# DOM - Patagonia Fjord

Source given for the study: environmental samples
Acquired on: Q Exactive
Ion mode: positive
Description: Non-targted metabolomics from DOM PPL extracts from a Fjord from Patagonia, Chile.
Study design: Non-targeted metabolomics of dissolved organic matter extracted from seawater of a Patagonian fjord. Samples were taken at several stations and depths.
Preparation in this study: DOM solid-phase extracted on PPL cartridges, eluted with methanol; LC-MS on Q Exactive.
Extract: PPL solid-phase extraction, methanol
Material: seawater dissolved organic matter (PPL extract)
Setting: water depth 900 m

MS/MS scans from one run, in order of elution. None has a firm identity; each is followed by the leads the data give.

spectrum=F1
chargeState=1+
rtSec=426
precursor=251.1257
251.1259 [1.000] (C12H20NaO4+ precursor)
233.1534 [0.367]
233.1162 [0.240]
191.1429 [0.222]
175.1117 [0.227] (C12H15O+ (loss of H5NaO3))
173.1325 [0.239]
147.1168 [0.169] (C11H15+ (loss of CH5NaO4))
133.1012 [0.226]
131.0855 [0.144] (C10H11+ (loss of C2H9NaO4))
125.0961 [0.149] (C8H13O+ (loss of C4H7NaO3))
123.0804 [0.549]
107.0855 [0.167] (C8H11+ (loss of C4H9NaO4))
105.0699 [0.141] (C8H9+ (loss of C4H11NaO4))
99.0441 [0.310] (C5H7O2+ (loss of C7H13NaO2))
//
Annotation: C12H20NaO4+; most likely C12H20O4 as [M+Na]+. No structure assigned. (p = 0.85)

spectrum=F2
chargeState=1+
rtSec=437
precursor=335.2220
277.1410 [1.000]
181.0837 [0.131]
159.1168 [0.121] (C12H15+ (loss of C8H16O4))
153.0910 [0.101] (C9H13O2+ (loss of C11H18O2))
133.1011 [0.105]
125.0961 [0.246] (C8H13O+)
123.0804 [0.139]
123.0416 [0.143]
109.0648 [0.139] (C7H9O+)
107.0855 [0.128] (C8H11+)
99.0441 [0.214] (C5H7O2+)
95.0855 [0.107] (C7H11+)
93.0699 [0.115] (C7H9+)
85.0649 [0.161] (C5H9O+)
//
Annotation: The ion is C20H31O4+. (p = 1.00)

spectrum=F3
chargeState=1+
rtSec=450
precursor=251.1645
251.1631 [1.000] (C15H23O3+ precursor)
233.1537 [0.402] (C15H21O2+ (loss of H2O))
191.1430 [0.279] (C13H19O+ (loss of C2H4O2))
191.1053 [0.438]
175.1118 [0.270] (C12H15O+ (loss of C3H8O2))
173.1326 [0.200] (C13H17+ (loss of C2H6O3))
145.1012 [0.200] (C11H13+ (loss of C4H10O3))
133.1012 [0.255]
123.0805 [0.417]
111.0805 [0.197] (C7H11O+ (loss of C8H12O2))
107.0856 [0.209] (C8H11+ (loss of C7H12O3))
105.0700 [0.180] (C8H9+ (loss of C7H14O3))
99.0442 [0.193] (C5H7O2+ (loss of C10H16O))
93.0700 [0.217] (C7H9+ (loss of C8H14O3))
//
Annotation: C15H23O3+; most likely C15H22O3 as [M+H]+. No structure assigned. (p = 0.85)

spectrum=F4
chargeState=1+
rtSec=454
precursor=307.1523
307.1520 [1.000] (C15H24NaO5+ precursor)
289.1798 [0.074]
249.1469 [0.060] (C13H22NaO3+ (loss of C2H2O2))
247.1314 [0.068] (C13H20NaO3+ (loss of C2H4O2))
207.0997 [0.065] (C10H16NaO3+ (loss of C5H8O2))
193.0836 [0.550] (C9H14NaO3+ (loss of C6H10O2))
125.0961 [0.065] (C8H13O+ (loss of C7H11NaO4))
123.0805 [0.106]
123.0417 [0.154] (C5H8NaO2+ (loss of C10H16O3))
109.0649 [0.064] (C7H9O+ (loss of C8H15NaO4))
107.0856 [0.062] (C8H11+)
99.0441 [0.060] (C5H7O2+)
95.0856 [0.060] (C7H11+)
85.0649 [0.059] (C5H9O+)
//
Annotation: C15H24NaO5+; most likely C15H24O5 as [M+Na]+. No structure assigned. (p = 0.79)

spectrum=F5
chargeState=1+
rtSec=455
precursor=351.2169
351.2153 [1.000] (C20H31O5+ precursor)
333.2062 [0.328] (C20H29O4+ (loss of H2O))
315.1957 [0.232] (C20H27O3+ (loss of 2 H2O))
291.1569 [0.303]
183.1017 [0.264] (C10H15O3+ (loss of C10H16O2))
165.0909 [0.184] (C10H13O2+ (loss of C10H18O3))
149.0961 [0.204] (C10H13O+)
135.0804 [0.201]
127.0753 [0.204] (C7H11O2+)
125.0960 [0.214] (C8H13O+)
123.0804 [0.268]
109.0648 [0.289] (C7H9O+)
107.0856 [0.212] (C8H11+)
99.0441 [0.511] (C5H7O2+)
//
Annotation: C20H31O5+; most likely C20H30O5 as [M+H]+. No structure assigned. (p = 0.72)

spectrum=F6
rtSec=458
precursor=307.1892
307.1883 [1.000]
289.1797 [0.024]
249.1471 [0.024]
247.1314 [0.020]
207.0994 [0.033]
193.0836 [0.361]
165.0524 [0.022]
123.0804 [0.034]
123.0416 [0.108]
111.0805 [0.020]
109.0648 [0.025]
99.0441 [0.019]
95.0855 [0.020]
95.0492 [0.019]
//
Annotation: Low-mass fragments fit 111.0805 C7H11O+, 109.0648 C7H9O+, 99.0441 C5H7O2+, 95.0855 C7H11+, 95.0492 C6H7O+. Formula: undetermined. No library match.

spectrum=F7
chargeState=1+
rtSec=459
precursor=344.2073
309.1691 [0.034]
225.1123 [0.047] (C12H17O4+ (loss of C5H13NO2))
207.1016 [0.731]
179.1066 [0.154] (C11H15O2+ (loss of C6H15NO4))
169.0859 [0.028]
165.0910 [1.000] (C10H13O2+ (loss of C7H17NO4))
153.0910 [0.041] (C9H13O2+ (loss of C8H17NO4))
137.0961 [0.165] (C9H13O+)
135.0804 [0.026]
123.0804 [0.044]
109.1012 [0.069] (C8H13+)
97.0648 [0.024]
//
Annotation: [M+NH4]+ of C17H26O6; a weak lead is CC(=O)OC1C=C(CO)C(=O)C(OC(=O)CC(C)C)C1C(C)C or something close to it. (p = 0.55).
Chance of each structure for C17H26O6 [M+NH4]+: CC(=O)OC1C=C(CO)C(=O)C(OC(=O)CC(C)C)C1C(C)C 15%; CCC(C)C(=O)OC1C=C(CO)C(=O)C(OC(C)=O)C1C(C)C 6%; none of these 79%

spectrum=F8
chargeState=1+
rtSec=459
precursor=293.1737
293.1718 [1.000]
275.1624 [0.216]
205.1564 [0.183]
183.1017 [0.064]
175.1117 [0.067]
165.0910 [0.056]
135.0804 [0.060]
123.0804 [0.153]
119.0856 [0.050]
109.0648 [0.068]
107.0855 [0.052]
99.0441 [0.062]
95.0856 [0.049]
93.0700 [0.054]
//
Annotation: Neutral losses: H2O to 275.1624. Low-mass fragments fit 119.0856 C9H11+, 109.0648 C7H9O+, 107.0855 C8H11+, 99.0441 C5H7O2+, 95.0856 C7H11+, 93.0700 C7H9+. Formula: undetermined. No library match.

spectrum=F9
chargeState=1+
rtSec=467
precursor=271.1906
253.1801 [0.208] (C15H25O3+ (loss of H2O))
235.1695 [0.242] (C15H23O2+ (loss of 2 H2O))
217.1588 [0.333] (C15H21O+ (loss of 3 H2O))
189.1637 [0.337] (C14H21+ (loss of CH6O4))
177.1467 [1.000]
176.1433 [0.499]
149.1325 [0.950] (C11H17+ (loss of C4H10O4))
137.0961 [0.193] (C9H13O+ (loss of C6H14O3))
119.0855 [0.242] (C9H11+ (loss of C6H16O4))
115.0754 [0.229] (C6H11O2+ (loss of C9H16O2))
109.1012 [0.854] (C8H13+ (loss of C7H14O4))
107.0855 [0.296] (C8H11+ (loss of C7H16O4))
97.0648 [0.199] (C6H9O+ (loss of C9H18O3))
95.0855 [0.317] (C7H11+ (loss of C8H16O4))
//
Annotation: C15H27O4+; most likely C15H26O4 as [M+H]+. No structure assigned. (p = 0.93)

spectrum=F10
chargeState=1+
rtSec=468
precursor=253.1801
235.1692 [0.385] (C15H23O2+ (loss of H2O))
217.1587 [0.380] (C15H21O+ (loss of 2 H2O))
199.1481 [0.312] (C15H19+ (loss of 3 H2O))
173.1326 [0.416] (C13H17+ (loss of C2H8O3))
165.0887 [1.000]
159.1169 [0.641] (C12H15+ (loss of C3H10O3))
157.1012 [0.314] (C12H13+ (loss of C3H12O3))
147.1168 [0.312] (C11H15+ (loss of C4H10O3))
133.1011 [0.415]
123.0804 [0.417]
119.0855 [0.406] (C9H11+ (loss of C6H14O3))
109.1012 [0.293] (C8H13+ (loss of C7H12O3))
107.0855 [0.374] (C8H11+ (loss of C7H14O3))
95.0855 [0.301] (C7H11+ (loss of C8H14O3))
//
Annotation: The ion is C15H25O3+. (p = 1.00)

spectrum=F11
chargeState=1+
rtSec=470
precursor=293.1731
293.1722 [1.000] (C15H26NaO4+ precursor)
275.1620 [0.310] (C15H24NaO3+ (loss of H2O))
247.1671 [0.093] (C14H24NaO2+ (loss of CH2O2))
231.1721 [0.149] (C14H24NaO+ (loss of CH2O3))
205.1563 [0.447] (C12H22NaO+ (loss of C3H4O3))
149.0962 [0.021] (C10H13O+ (loss of C5H13NaO3))
135.0803 [0.029]
131.0855 [0.021] (C10H11+ (loss of C5H15NaO4))
123.0804 [0.061]
111.0053 [0.043] (C3H4NaO3+ (loss of C12H22O))
109.0648 [0.020] (C7H9O+ (loss of C8H17NaO3))
107.0855 [0.024] (C8H11+ (loss of C7H15NaO4))
99.0441 [0.022] (C5H7O2+ (loss of C10H19NaO2))
93.0699 [0.022] (C7H9+)
//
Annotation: C15H26NaO4+; most likely C15H26O4 as [M+Na]+. No structure assigned. (p = 0.80)

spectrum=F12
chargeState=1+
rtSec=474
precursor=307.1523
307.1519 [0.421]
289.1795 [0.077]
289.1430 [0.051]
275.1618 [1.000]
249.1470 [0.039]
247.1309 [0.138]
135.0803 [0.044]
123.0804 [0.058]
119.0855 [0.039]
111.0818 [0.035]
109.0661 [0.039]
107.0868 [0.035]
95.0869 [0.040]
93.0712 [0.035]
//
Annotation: The ion is C15H24NaO5+. A better scan would help confirm this.

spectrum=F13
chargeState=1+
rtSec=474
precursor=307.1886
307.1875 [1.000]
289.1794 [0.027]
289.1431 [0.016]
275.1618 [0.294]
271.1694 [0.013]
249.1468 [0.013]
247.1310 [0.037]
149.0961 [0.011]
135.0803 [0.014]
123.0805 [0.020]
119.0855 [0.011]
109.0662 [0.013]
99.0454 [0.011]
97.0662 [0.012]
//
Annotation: Neutral losses: CH4O to 275.1618. Formula: undetermined. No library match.

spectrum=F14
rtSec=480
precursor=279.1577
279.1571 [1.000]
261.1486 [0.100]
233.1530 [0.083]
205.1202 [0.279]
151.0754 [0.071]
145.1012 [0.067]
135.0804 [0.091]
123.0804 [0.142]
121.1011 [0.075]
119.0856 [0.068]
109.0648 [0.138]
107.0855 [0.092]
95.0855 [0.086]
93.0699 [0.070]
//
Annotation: Neutral losses: CH2O2 to 233.1530. Low-mass fragments fit 145.1012 C11H13+, 119.0856 C9H11+, 109.0648 C7H9O+, 107.0855 C8H11+, 95.0855 C7H11+, 93.0699 C7H9+. Formula: undetermined. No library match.

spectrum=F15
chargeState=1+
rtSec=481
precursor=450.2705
415.2330 [0.657] (C21H35O8+ (loss of H2O + NH3))
397.2227 [0.242] (C21H33O7+ (loss of 2 H2O + NH3))
245.1384 [0.430] (C12H21O5+)
227.1279 [1.000] (C12H19O4+)
189.1122 [0.465] (C9H17O4+)
171.1019 [0.114] (C9H15O3+)
153.0910 [0.082] (C9H13O2+)
135.0804 [0.072]
125.0961 [0.440] (C8H13O+)
107.0856 [0.088] (C8H11+)
99.0440 [0.052] (C5H7O2+)
97.1012 [0.255] (C7H13+)
93.0699 [0.042] (C7H9+)
83.0857 [0.066] (C6H11+)
//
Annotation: Best ion formula, uncertain: C21H40NO9+.

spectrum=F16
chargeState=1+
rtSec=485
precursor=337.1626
337.1619 [1.000] (C16H26NaO6+ precursor)
319.1901 [0.139]
305.1728 [0.164]
277.1412 [0.344] (C14H22NaO4+ (loss of C2H4O2))
223.0941 [0.226] (C10H16NaO4+ (loss of C6H10O2))
177.0889 [0.241] (C9H14NaO2+ (loss of C7H12O4))
163.0731 [0.559] (C8H12NaO2+ (loss of C8H14O4))
123.0804 [0.218]
123.0417 [0.525] (C5H8NaO2+)
111.0804 [0.139] (C7H11O+)
109.0649 [0.233] (C7H9O+)
107.0856 [0.143] (C8H11+)
99.0441 [0.153] (C5H7O2+)
95.0855 [0.150] (C7H11+)
//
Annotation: C16H26NaO6+; most likely C16H26O6 as [M+Na]+. No structure assigned. (p = 0.79)

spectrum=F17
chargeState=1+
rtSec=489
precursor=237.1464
237.1464 [1.000] (C12H22NaO3+ precursor)
179.1066 [0.327]
177.1274 [0.076] (C12H17O+ (loss of H5NaO2))
161.1325 [0.045] (C12H17+ (loss of H5NaO3))
159.1169 [0.075] (C12H15+ (loss of H7NaO3))
137.0960 [0.060] (C9H13O+ (loss of C3H9NaO2))
123.0804 [0.231]
121.1011 [0.081]
119.0855 [0.050] (C9H11+ (loss of C3H11NaO3))
109.1012 [0.047] (C8H13+ (loss of C4H9NaO3))
109.0648 [0.053] (C7H9O+ (loss of C5H13NaO2))
107.0855 [0.045] (C8H11+ (loss of C4H11NaO3))
99.0440 [0.177] (C5H7O2+ (loss of C7H15NaO))
95.0855 [0.045] (C7H11+ (loss of C5H11NaO3))
//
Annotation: C12H22NaO3+; most likely C12H22O3 as [M+Na]+. No structure assigned. (p = 0.78)

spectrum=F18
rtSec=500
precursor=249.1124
231.1382 [0.143]
203.1067 [0.147] (C13H15O2+ (loss of CH2O2))
189.1274 [0.124]
187.1482 [1.000]
175.1117 [0.139] (C12H15O+ (loss of C2H2O3))
175.0754 [0.280] (C11H11O2+ (loss of C3H6O2))
161.1326 [0.131] (C12H17+ (loss of C2O4))
149.0598 [0.238] (C9H9O2+ (loss of C5H8O2))
147.1169 [0.104] (C11H15+ (loss of C3H2O4))
123.0804 [0.824]
121.1012 [0.173]
119.0492 [0.205] (C8H7O+ (loss of C6H10O3))
111.0441 [0.717] (C6H7O2+ (loss of C8H10O2))
107.0856 [0.149] (C8H11+ (loss of C6H6O4))
//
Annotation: Best ion formula, uncertain: C14H17O4+. (p = 0.82)

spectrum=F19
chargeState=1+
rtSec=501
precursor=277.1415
277.1414 [1.000] (C14H22NaO4+ precursor)
259.1698 [0.122]
201.1272 [0.101] (C14H17O+ (loss of H5NaO3))
165.0524 [0.236] (C7H10NaO3+ (loss of C7H12O))
163.0731 [0.354] (C8H12NaO2+ (loss of C6H10O2))
161.0960 [0.108] (C11H13O+ (loss of C3H9NaO3))
159.1171 [0.174] (C12H15+ (loss of C2H7NaO4))
149.0962 [0.111] (C10H13O+ (loss of C4H9NaO3))
133.1012 [0.115]
123.0805 [0.309]
123.0417 [0.897] (C5H8NaO2+ (loss of C9H14O2))
119.0856 [0.136] (C9H11+ (loss of C5H11NaO4))
109.0649 [0.120] (C7H9O+ (loss of C7H13NaO3))
107.0855 [0.120] (C8H11+ (loss of C6H11NaO4))
//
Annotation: C14H22NaO4+; most likely C14H22O4 as [M+Na]+. No structure assigned. (p = 0.77)

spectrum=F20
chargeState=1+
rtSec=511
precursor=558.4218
233.1747 [0.149] (C12H25O4+)
183.1017 [0.042] (C10H15O3+)
175.1330 [0.415] (C9H19O3+)
165.0911 [0.040] (C10H13O2+)
121.1011 [0.041]
117.0910 [1.000] (C6H13O2+)
115.0754 [0.173] (C6H11O2+)
111.0805 [0.044] (C7H11O+)
109.0648 [0.057] (C7H9O+)
101.0961 [0.043] (C6H13O+)
99.0804 [0.068] (C6H11O+)
99.0441 [0.061] (C5H7O2+)
97.0651 [0.043] (C6H9O+)
85.0649 [0.044] (C5H9O+)
//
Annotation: [M+NH4]+ of C27H56O10, probably PPG (9), CC(O)COC(C)COC(C)COC(C)COC(C)COC(C)COC(C)COC(C)COC(C)CO. (p = 0.81).
Chance of each structure for C27H56O10 [M+NH4]+: PPG (9), CC(O)COC(C)COC(C)COC(C)COC(C)COC(C)COC(C)COC(C)COC(C)CO 81%; none of these 19%

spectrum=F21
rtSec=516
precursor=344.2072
327.1805 [0.052] (C17H27O6+ (loss of NH3))
309.1699 [0.522] (C17H25O5+ (loss of H2O + NH3))
241.2357 [1.000]
240.2323 [0.289]
169.0861 [0.071] (C9H13O3+ (loss of C8H17NO3))
151.0755 [0.238] (C9H11O2+ (loss of C8H19NO4))
123.0805 [0.618]
111.0805 [0.060] (C7H11O+)
109.0648 [0.249] (C7H9O+)
107.0856 [0.064] (C8H11+)
99.0441 [0.054] (C5H7O2+)
97.0648 [0.075] (C6H9O+)
95.0856 [0.052] (C7H11+)
81.0701 [0.054] (C6H9+)
//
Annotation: The ion is C17H30NO6+. (p = 0.96)

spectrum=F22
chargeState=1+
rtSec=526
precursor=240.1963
240.1966 [0.070] (C14H26NO2+ precursor)
222.1580 [0.035]
182.1905 [0.234] (C12H24N+ (loss of C2H2O2))
130.1592 [1.000] (C8H20N+ (loss of C6H6O2))
128.1435 [0.123] (C8H18N+ (loss of C6H8O2))
124.0839 [0.032]
123.0804 [0.030]
122.1044 [0.029]
111.0803 [0.026]
111.0442 [0.736] (C6H7O2+ (loss of C8H19N))
109.1013 [0.027]
98.0966 [0.438] (C6H12N+ (loss of C8H14O2))
95.0856 [0.050] (C7H11+ (loss of C7H15NO2))
81.0701 [0.030]
//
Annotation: C14H26NO2+; most likely C14H25NO2 as [M+H]+. No structure assigned. (p = 0.87).
Chance of each structure for C14H25NO2 [M+H]+: [5-[(octylamino)methyl]furan-2-yl]methanol, CCCCCCCCNCc1ccc(CO)o1 45%; [5-[(dibutylamino)methyl]furan-2-yl]methanol, CCCCN(CCCC)Cc1ccc(CO)o1 24%; [5-[[bis(2-methylpropyl)amino]methyl]furan-2-yl]methanol, CC(C)CN(Cc1ccc(CO)o1)CC(C)C 4%; none of these 27%

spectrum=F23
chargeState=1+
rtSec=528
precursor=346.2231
153.0911 [0.125] (C9H13O2+ (loss of C8H19NO4))
137.0963 [0.118] (C9H13O+)
125.0960 [0.104] (C8H13O+)
123.0805 [0.419]
121.1013 [0.110]
113.0598 [1.000] (C6H9O2+)
111.0805 [0.560] (C7H11O+)
109.1013 [0.191] (C8H13+)
107.0856 [0.178] (C8H11+)
101.0598 [0.495] (C5H9O2+)
99.0442 [0.230] (C5H7O2+)
97.0649 [0.566] (C6H9O+)
95.0856 [0.161] (C7H11+)
93.0700 [0.167] (C7H9+)
//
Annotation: C17H32NO6+; most likely C17H28O6 as [M+NH4]+. No structure assigned. (p = 0.82).
Chance of each structure for C17H28O6 [M+NH4]+: C=CCOCC(COCC=C)(COCC1CO1)COCC1CO1 10%; none of these 90%

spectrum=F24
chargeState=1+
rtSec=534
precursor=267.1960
267.1943 [0.909] (C16H27O3+ precursor)
249.1488 [0.504]
209.1173 [0.725] (C12H17O3+ (loss of C4H10))
169.0862 [0.592] (C9H13O3+ (loss of C7H14))
163.1119 [0.395] (C11H15O+ (loss of C5H12O2))
127.1118 [0.515] (C8H15O+ (loss of C8H12O2))
123.0805 [1.000]
121.1012 [0.861]
119.0856 [0.478] (C9H11+ (loss of C7H16O3))
109.1013 [0.738] (C8H13+ (loss of C8H14O3))
109.0649 [0.678] (C7H9O+ (loss of C9H18O2))
107.0856 [0.484] (C8H11+ (loss of C8H16O3))
98.9843 [0.554]
95.0856 [0.522] (C7H11+ (loss of C9H16O3))
//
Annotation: C16H27O3+; most likely C16H26O3 as [M+H]+. No structure assigned. (p = 0.84)

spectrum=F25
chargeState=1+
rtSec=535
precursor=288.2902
288.2901 [1.000] (C17H38NO2+ precursor)
271.1909 [0.021]
228.1467 [0.037]
207.1745 [0.039]
169.0863 [0.027]
127.1118 [0.017] (C8H15O+ (loss of C9H23NO))
123.0806 [0.017]
109.1013 [0.026] (C8H13+ (loss of C9H25NO2))
106.0864 [0.276] (C4H12NO2+ (loss of C13H26))
97.0649 [0.027] (C6H9O+ (loss of C11H29NO))
95.0857 [0.021] (C7H11+ (loss of C10H27NO2))
88.0759 [0.110] (C4H10NO+)
85.1014 [0.037] (C6H13+)
85.0650 [0.016] (C5H9O+)
//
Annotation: Best ion formula, uncertain: C17H38NO2+. (p = 0.87).
Chance of each structure for C17H34O2 [M+NH4]+: Methyl hexadecanoate, CCCCCCCCCCCCCCCC(=O)OC 30%; FA 17:0, CCCCCCCCCCCCCCCCC(=O)O 14%; none of these 56%

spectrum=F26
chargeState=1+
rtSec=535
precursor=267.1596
249.1852 [0.625]
209.1173 [0.159] (C12H17O3+ (loss of C3H6O))
189.1638 [0.154] (C14H21+ (loss of CH2O4))
169.0862 [0.145] (C9H13O3+ (loss of C6H10O))
147.1168 [0.164] (C11H15+ (loss of C4H8O4))
142.1227 [1.000]
133.1012 [0.169]
123.0805 [0.234]
121.1012 [0.189]
109.1013 [0.148] (C8H13+ (loss of C7H10O4))
109.0649 [0.157] (C7H9O+ (loss of C8H14O3))
107.0856 [0.161] (C8H11+ (loss of C7H12O4))
98.9842 [0.145]
95.0856 [0.163] (C7H11+ (loss of C8H12O4))
//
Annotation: The ion is C15H23O4+. (p = 0.98).
Chance of each structure for C15H22O4 [M+H]+: Deoxyartemisinin, CC1CCC2C(C)C(=O)OC3OC4(C)CCC1C32O4 7%; CC1=COC2OC3(C)CCC4C(C)CCC1C24OO3 6%; none of these 87%

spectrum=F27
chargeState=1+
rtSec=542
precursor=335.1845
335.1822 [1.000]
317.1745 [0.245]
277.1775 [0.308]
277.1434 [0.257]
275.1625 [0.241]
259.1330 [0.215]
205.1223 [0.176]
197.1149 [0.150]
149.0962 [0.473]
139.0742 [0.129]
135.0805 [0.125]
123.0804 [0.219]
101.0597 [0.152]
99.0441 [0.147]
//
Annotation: Neutral losses: H2O to 317.1745, C2H4O2 to 275.1625. Low-mass fragments fit 149.0962 C10H13O+, 101.0597 C5H9O2+, 99.0441 C5H7O2+. Formula: undetermined. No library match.

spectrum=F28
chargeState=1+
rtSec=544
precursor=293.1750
293.1733 [1.000] (C17H25O4+ precursor)
275.1643 [0.533] (C17H23O3+ (loss of H2O))
257.1539 [0.232] (C17H21O2+ (loss of 2 H2O))
247.1695 [0.341] (C16H23O2+ (loss of CH2O2))
229.1589 [0.404] (C16H21O+ (loss of CH2O2 + H2O))
201.1638 [0.221] (C15H21+ (loss of C2H4O4))
149.0963 [0.295] (C10H13O+ (loss of C7H12O3))
137.0961 [0.183] (C9H13O+ (loss of C8H12O3))
133.1012 [0.174]
123.0804 [0.358]
121.1012 [0.197]
119.0856 [0.178] (C9H11+ (loss of C8H14O4))
107.0856 [0.271] (C8H11+ (loss of C9H14O4))
95.0856 [0.227] (C7H11+ (loss of C10H14O4))
//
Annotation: The ion is C17H25O4+. A better scan would help confirm this. (p = 0.98)

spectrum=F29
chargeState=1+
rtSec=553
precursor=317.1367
317.1365 [1.000] (C16H22NaO5+ precursor)
299.1648 [0.052]
225.0235 [0.042]
133.1012 [0.041]
123.0805 [0.059]
121.1013 [0.047]
119.0857 [0.041] (C9H11+ (loss of C7H11NaO5))
109.1013 [0.053] (C8H13+)
109.0648 [0.046] (C7H9O+)
107.0856 [0.053] (C8H11+)
99.0442 [0.512] (C5H7O2+)
95.0855 [0.048] (C7H11+)
93.0700 [0.046] (C7H9+)
81.0701 [0.042] (C6H9+)
//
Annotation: C16H22NaO5+; most likely C16H22O5 as [M+Na]+. No structure assigned. A better scan would help confirm this. (p = 0.88)
